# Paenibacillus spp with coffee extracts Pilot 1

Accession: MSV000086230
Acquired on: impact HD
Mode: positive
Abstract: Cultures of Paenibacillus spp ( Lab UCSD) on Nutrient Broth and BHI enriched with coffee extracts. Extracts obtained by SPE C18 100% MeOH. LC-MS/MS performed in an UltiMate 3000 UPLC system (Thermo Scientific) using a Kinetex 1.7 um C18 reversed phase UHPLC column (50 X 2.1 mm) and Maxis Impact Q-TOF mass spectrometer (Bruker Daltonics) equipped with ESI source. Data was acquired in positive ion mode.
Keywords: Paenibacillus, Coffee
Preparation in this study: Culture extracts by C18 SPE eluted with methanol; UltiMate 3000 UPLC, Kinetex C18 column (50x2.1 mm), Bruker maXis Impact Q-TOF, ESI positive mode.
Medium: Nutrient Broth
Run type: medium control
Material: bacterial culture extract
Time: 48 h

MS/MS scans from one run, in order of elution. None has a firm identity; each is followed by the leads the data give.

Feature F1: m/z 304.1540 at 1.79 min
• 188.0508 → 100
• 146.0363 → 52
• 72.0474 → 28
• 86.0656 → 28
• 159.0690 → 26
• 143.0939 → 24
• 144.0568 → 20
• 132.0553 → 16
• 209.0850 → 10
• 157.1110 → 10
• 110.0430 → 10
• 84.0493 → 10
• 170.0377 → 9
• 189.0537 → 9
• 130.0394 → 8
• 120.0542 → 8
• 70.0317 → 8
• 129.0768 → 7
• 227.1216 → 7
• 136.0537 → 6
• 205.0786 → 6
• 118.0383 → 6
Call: Low-mass fragments fit 132.0553 C7H6N3+, 130.0394 C7H4N3+.

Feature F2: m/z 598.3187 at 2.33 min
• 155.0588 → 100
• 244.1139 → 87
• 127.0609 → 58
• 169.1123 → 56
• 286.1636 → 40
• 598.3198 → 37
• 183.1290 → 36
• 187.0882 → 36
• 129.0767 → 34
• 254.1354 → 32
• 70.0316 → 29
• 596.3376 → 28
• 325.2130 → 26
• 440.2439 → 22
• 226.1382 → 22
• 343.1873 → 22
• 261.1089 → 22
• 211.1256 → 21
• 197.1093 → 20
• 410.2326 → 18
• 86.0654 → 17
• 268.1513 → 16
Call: Unknown.

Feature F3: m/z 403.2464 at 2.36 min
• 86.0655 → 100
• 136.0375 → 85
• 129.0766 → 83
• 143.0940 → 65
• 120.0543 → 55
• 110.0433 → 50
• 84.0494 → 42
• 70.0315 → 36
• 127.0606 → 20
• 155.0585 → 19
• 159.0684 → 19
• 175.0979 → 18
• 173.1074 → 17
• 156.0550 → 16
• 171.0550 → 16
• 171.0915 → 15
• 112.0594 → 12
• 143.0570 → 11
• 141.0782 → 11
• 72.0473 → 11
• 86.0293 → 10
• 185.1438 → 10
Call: Low-mass fragments fit 173.1074 C11H13N2+, 171.0915 C11H11N2+, 156.0550 C9H6N3+.
